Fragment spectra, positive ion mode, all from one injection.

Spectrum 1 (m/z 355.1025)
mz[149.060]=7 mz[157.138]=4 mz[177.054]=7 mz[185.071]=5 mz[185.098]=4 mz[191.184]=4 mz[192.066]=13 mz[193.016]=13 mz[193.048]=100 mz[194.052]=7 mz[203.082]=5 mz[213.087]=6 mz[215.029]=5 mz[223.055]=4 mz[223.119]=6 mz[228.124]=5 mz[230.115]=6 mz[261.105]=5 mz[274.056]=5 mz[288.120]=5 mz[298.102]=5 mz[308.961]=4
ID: Likely formula C16H18O9 ([M+H]+, ion C16H19O9+). A better scan would help confirm this. (p = 0.80). Retention time: 2.0 min.
Assigned peaks: 149.060 = C9H9O2+; 177.054 = C10H9O3+ (loss of C6H10O6); 193.048 = C10H9O4+ (loss of C6H10O5)
Chance of each structure for C16H18O9 [M+H]+: Scopolin, COc1cc2ccc(=O)oc2cc1OC1OC(CO)C(O)C(O)C1O 0.09; Magnolioside, COc1cc2oc(=O)ccc2cc1OC1OC(CO)C(O)C(O)C1O 0.03; something else 0.88

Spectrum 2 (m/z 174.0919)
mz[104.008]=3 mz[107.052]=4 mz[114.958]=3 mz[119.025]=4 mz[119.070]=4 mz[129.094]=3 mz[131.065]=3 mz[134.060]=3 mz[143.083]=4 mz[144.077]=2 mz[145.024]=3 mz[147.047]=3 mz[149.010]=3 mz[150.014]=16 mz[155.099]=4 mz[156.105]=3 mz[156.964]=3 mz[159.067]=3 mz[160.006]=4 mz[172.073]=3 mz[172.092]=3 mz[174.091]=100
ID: Tentative composition C11H12NO+. A better scan would help confirm this. Retention time: 1.8 min.

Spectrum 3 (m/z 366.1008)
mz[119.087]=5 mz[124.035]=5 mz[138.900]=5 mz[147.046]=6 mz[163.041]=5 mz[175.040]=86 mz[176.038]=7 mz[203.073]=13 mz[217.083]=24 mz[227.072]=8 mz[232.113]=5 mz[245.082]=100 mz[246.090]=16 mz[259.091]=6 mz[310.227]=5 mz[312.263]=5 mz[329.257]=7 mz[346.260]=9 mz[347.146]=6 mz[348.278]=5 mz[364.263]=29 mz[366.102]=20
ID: Tentative composition C17H20NO6S+. (p = 0.83). Retention time: 1.9 min.
Assigned peaks: 119.087 = C9H11+; 175.040 = C10H7O3+ (loss of C7H13NO3S); 176.038 = C6H10NO3S+ (loss of C11H10O3); 203.073 = C9H15O3S+ (loss of C8H5NO3); 245.082 = C14H13O4+ (loss of C3H7NO2S); 366.102 = C17H20NO6S+ (precursor)

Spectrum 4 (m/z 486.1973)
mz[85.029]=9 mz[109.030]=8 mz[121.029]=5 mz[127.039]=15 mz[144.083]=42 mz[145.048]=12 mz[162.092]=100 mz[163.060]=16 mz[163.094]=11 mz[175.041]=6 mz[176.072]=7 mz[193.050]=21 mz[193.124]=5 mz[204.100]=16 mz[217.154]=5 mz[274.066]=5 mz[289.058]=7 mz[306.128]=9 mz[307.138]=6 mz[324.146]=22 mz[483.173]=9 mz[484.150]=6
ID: Tentative composition C22H32NO11+. (p = 0.65). Retention time: 2.0 min.
Assigned peaks: 85.029 = C4H5O2+; 109.030 = C6H5O2+; 121.029 = C7H5O2+; 127.039 = C6H7O3+; 162.092 = C10H12NO+; 163.060 = C6H11O5+; 176.072 = C10H10NO2+; 193.050 = C10H9O4+; 193.124 = C12H17O2+; 204.100 = C12H14NO2+; 289.058 = C11H13O9+ (loss of C11H19NO2); 307.138 = C13H23O8+ (loss of C9H9NO3); 324.146 = C16H22NO6+ (loss of C6H10O5)

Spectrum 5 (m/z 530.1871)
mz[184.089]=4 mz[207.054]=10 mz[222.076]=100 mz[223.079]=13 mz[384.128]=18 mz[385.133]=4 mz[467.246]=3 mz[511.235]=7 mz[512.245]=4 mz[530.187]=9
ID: Likely formula C23H31NO13 ([M+H]+, ion C23H32NO13+). (p = 0.75). Retention time: 1.8 min.
Assigned peaks: 222.076 = C11H12NO4+; 384.128 = C17H22NO9+ (loss of C6H10O4); 530.187 = C23H32NO13+ (precursor)

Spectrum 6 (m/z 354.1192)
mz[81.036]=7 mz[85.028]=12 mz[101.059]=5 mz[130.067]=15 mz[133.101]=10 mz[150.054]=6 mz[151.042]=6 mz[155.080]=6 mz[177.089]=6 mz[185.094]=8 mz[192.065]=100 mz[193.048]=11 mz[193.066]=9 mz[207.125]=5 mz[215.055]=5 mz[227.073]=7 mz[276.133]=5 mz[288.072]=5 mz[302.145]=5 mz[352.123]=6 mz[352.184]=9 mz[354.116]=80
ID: Likely formula C16H19NO8 ([M+H]+, ion C16H20NO8+). A better scan would help confirm this. (p = 0.71). Retention time: 2.0 min.
Assigned peaks: 85.028 = C4H5O2+; 101.059 = C5H9O2+; 130.067 = C9H8N+; 133.101 = C10H13+; 150.054 = C8H8NO2+; 192.065 = C10H10NO3+ (loss of C6H10O5); 215.055 = C9H11O6+ (loss of C7H9NO2); 288.072 = C11H14NO8+ (loss of C5H6); 354.116 = C16H20NO8+ (precursor)

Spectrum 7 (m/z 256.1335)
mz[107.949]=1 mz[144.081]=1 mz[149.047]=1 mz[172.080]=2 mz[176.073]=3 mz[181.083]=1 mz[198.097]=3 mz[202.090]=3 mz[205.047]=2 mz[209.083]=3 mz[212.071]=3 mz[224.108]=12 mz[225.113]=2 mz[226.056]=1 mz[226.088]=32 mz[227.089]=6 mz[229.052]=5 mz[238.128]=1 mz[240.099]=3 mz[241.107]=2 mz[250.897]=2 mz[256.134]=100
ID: Likely formula C16H17NO2 ([M+H]+, ion C16H18NO2+). A better scan would help confirm this. (p = 0.74). Retention time: 1.9 min.
Assigned peaks: 212.071 = C13H10NO2+ (loss of C3H8); 224.108 = C15H14NO+ (loss of CH4O); 226.088 = C14H12NO2+ (loss of C2H6); 256.134 = C16H18NO2+ (precursor)

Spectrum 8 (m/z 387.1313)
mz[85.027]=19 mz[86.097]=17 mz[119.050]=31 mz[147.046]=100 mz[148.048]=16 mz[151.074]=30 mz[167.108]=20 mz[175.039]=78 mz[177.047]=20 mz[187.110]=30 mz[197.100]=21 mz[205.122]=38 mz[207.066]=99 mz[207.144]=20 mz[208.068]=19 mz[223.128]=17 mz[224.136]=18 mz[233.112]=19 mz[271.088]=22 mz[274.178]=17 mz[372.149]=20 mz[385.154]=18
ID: Precursor loses C6H12O6 to 207.066. Fragments with one fitting formula: 86.097 C5H12N+. Often a marker: 86.097 (leucine or isoleucine immonium); isomers are possible. Retention time: 1.9 min.

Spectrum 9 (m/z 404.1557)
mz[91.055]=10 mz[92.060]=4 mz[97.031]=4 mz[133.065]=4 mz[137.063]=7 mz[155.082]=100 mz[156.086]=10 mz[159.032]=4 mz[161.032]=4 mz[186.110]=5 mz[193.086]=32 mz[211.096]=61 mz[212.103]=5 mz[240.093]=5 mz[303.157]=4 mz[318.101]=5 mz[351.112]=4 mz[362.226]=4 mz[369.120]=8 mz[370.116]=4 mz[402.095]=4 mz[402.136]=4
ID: Ion formula C17H26NO10+; adduct and structure open. A better scan would help confirm this. Retention time: 2.0 min.

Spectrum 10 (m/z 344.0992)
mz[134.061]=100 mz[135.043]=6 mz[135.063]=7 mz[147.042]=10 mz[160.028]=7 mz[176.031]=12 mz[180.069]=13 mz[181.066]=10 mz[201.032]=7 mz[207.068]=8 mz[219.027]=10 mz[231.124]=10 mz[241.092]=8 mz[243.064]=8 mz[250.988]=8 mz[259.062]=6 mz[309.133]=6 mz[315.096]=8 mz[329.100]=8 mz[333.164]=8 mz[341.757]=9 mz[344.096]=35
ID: Unknown. Retention time: 1.9 min.

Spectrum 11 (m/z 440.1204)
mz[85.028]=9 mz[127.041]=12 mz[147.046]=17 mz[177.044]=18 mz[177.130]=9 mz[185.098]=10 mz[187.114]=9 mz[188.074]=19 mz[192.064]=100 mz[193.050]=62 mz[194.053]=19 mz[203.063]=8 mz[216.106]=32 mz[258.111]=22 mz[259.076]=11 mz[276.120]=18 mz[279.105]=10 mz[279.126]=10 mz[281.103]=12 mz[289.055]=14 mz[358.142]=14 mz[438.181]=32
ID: Likely formula C19H21NO11 ([M+H]+, ion C19H22NO11+). Likely class: Organooxygen compounds. A better scan would help confirm this. (p = 0.75). Retention time: 1.9 min.
Assigned peaks: 85.028 = C4H5O2+; 147.046 = C9H7O2+; 185.098 = C13H13O+; 192.064 = C10H10NO3+; 193.050 = C10H9O4+; 258.111 = C15H16NO3+ (loss of C4H6O8); 259.076 = C18H11O2+ (loss of CH11NO9); 281.103 = C14H17O6+ (loss of C5H5NO5); 289.055 = C11H13O9+ (loss of C8H9NO2)

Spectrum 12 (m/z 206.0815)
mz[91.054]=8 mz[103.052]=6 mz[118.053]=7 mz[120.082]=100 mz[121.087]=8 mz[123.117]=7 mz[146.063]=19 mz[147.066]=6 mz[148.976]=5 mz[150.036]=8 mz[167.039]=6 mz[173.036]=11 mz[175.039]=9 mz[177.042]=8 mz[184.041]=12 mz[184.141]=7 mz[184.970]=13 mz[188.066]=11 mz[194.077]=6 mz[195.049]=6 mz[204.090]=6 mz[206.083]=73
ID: Likely formula C11H11NO3 ([M+H]+, ion C11H12NO3+). A better scan would help confirm this. (p = 0.84). Retention time: 2.0 min.
Assigned peaks: 91.054 = C7H7+ (loss of C4H5NO3); 120.082 = C8H10N+ (loss of C3H2O3); 175.039 = C10H7O3+ (loss of CH5N); 206.083 = C11H12NO3+ (precursor)

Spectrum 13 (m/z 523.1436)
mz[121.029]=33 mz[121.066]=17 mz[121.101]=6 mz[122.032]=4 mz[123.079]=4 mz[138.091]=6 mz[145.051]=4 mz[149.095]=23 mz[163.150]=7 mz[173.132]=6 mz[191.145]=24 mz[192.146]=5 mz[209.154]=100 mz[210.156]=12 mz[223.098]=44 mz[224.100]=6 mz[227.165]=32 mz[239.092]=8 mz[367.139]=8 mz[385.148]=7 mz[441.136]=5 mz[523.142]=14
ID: Tentative composition C22H28NaO13+. This ion alone may not settle the call. (p = 0.66). Retention time: 2.0 min.
Assigned peaks: 121.029 = C7H5O2+; 121.066 = C8H9O+; 121.101 = C9H13+; 149.095 = C10H13O+; 163.150 = C12H19+; 173.132 = C13H17+; 191.145 = C13H19O+; 209.154 = C13H21O2+; 223.098 = C12H15O4+; 227.165 = C13H23O3+; 239.092 = C12H15O5+; 523.142 = C22H28NaO13+ (precursor)

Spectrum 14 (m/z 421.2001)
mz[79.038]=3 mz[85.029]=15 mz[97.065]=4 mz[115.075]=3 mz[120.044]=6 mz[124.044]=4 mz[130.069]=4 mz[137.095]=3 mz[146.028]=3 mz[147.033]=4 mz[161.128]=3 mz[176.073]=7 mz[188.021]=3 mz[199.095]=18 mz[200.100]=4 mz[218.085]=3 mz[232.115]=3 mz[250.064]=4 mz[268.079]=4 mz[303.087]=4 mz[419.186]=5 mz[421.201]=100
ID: Fragments with one fitting formula: 85.029 C4H5O2+, 79.038 C2H7O3+. Retention time: 1.9 min.

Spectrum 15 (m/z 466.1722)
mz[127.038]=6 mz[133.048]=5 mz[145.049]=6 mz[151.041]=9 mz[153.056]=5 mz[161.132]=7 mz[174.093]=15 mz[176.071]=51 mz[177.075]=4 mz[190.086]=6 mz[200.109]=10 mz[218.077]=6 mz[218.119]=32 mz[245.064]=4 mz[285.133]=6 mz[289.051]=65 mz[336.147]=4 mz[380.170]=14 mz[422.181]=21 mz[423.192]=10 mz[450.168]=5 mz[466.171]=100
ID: Precursor loses CO2 to 422.181, C3H2O3 to 380.170. Retention time: 1.8 min.

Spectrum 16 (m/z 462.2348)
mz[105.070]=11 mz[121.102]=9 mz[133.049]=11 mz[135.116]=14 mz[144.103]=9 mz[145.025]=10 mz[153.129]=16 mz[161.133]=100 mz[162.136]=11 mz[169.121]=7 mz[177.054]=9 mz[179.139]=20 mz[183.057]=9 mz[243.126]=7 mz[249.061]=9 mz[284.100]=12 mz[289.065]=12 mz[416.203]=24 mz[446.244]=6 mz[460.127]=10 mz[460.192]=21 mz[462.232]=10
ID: Tentative composition C21H36NO10+. A better scan would help confirm this. (p = 0.72). Retention time: 1.9 min.
Assigned peaks: 105.070 = C8H9+; 121.102 = C9H13+; 133.049 = C5H9O4+; 135.116 = C10H15+; 161.133 = C12H17+; 177.054 = C10H9O3+; 249.061 = C9H13O8+; 284.100 = C9H18NO9+ (loss of C12H18O); 462.232 = C21H36NO10+ (precursor)

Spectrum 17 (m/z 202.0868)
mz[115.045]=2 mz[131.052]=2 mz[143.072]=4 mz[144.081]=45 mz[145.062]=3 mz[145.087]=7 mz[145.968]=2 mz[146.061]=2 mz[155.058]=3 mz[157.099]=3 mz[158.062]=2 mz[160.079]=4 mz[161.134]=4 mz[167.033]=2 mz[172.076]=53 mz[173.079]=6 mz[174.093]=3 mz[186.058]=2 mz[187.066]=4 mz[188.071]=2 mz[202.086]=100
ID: Likely formula C12H11NO2 ([M+H]+, ion C12H12NO2+). A better scan would help confirm this. (p = 0.76). Retention time: 1.8 min.
Assigned peaks: 144.081 = C10H10N+ (loss of C2H2O2); 172.076 = C11H10NO+ (loss of CH2O); 174.093 = C11H12NO+ (loss of CO); 202.086 = C12H12NO2+ (precursor)

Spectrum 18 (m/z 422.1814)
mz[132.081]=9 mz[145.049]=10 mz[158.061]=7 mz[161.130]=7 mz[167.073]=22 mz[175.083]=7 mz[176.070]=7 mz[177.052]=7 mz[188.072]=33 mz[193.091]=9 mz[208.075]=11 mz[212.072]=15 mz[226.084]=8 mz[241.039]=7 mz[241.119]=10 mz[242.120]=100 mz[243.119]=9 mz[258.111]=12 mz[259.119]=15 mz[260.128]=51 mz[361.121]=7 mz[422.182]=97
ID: Likely formula C21H27NO8 ([M+H]+, ion C21H28NO8+). A better scan would help confirm this. (p = 0.71). Retention time: 1.8 min.
Assigned peaks: 132.081 = C9H10N+; 145.049 = C6H9O4+; 158.061 = C10H8NO+; 176.070 = C10H10NO2+; 188.072 = C11H10NO2+; 208.075 = C14H10NO+; 212.072 = C13H10NO2+; 242.120 = C15H16NO2+ (loss of C6H12O6); 243.119 = C19H15+ (loss of C2H13NO8); 258.111 = C15H16NO3+ (loss of C6H12O5); 259.119 = C12H19O6+ (loss of C9H9NO2); 260.128 = C15H18NO3+ (loss of C6H10O5); 422.182 = C21H28NO8+ (precursor)

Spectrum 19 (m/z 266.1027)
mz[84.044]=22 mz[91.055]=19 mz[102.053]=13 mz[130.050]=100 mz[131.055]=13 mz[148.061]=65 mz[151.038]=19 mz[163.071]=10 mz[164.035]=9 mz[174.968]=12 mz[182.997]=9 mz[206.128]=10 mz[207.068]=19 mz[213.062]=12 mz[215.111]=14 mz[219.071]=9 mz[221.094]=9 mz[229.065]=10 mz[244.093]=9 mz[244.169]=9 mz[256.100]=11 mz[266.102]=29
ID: Likely formula C13H15NO5 ([M+H]+, ion C13H16NO5+). (p = 0.83). Retention time: 1.9 min.
Assigned peaks: 84.044 = C4H6NO+ (loss of C9H10O4); 91.055 = C7H7+ (loss of C6H9NO5); 130.050 = C5H8NO3+ (loss of C8H8O2); 148.061 = C5H10NO4+ (loss of C8H6O); 151.038 = C8H7O3+ (loss of C5H9NO2); 164.035 = C8H6NO3+ (loss of C5H10O2); 266.102 = C13H16NO5+ (precursor)
Chance of each structure for C13H15NO5 [M+H]+: N-Phenylacetylglutamic acid, O=C(O)CCC(NC(=O)Cc1ccccc1)C(=O)O 0.43; something else 0.57

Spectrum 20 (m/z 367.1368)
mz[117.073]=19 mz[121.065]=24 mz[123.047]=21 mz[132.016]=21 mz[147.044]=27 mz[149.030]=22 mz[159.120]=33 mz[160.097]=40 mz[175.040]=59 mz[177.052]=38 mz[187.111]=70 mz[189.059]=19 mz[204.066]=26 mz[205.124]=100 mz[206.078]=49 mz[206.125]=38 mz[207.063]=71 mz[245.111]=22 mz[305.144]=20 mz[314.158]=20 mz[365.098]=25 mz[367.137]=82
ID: Tentative composition C16H24NaO8+. A better scan would help confirm this. Retention time: 1.9 min.

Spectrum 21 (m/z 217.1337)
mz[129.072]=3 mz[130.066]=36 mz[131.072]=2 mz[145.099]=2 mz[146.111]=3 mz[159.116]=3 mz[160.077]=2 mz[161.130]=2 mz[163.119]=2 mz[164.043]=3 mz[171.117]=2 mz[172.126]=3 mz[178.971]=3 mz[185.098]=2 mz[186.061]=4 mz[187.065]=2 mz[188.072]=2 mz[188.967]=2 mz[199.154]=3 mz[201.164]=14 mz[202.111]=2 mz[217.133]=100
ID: Tentative composition C13H17N2O+. (p = 0.57). Retention time: 1.9 min.
Assigned peaks: 130.066 = C9H8N+ (loss of C4H9NO); 159.116 = C12H15+ (loss of CH2N2O); 160.077 = C10H10NO+ (loss of C3H7N); 217.133 = C13H17N2O+ (precursor)

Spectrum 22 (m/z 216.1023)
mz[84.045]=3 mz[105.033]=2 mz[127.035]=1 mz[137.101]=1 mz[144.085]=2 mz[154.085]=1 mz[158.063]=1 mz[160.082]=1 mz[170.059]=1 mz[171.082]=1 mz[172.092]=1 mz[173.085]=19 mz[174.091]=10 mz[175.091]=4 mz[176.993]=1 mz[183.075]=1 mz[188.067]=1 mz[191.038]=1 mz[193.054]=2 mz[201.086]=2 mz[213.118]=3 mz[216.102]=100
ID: Likely formula C13H13NO2 ([M+H]+, ion C13H14NO2+). (p = 0.82). Retention time: 1.8 min.
Assigned peaks: 84.045 = C4H6NO+ (loss of C9H8O); 105.033 = C7H5O+ (loss of C6H9NO); 170.059 = C11H8NO+ (loss of C2H6O); 171.082 = C12H11O+ (loss of CH3NO); 174.091 = C11H12NO+ (loss of C2H2O); 216.102 = C13H14NO2+ (precursor)

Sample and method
Sample origin: Citrus sinensis
Acquired on: maXis 4G
Preparation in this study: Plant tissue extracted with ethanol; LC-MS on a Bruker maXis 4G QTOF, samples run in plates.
Genotype: rootstock: Swingle
Hlb disease rating: 3
Material: Leaf
Strain: Valencia
Study: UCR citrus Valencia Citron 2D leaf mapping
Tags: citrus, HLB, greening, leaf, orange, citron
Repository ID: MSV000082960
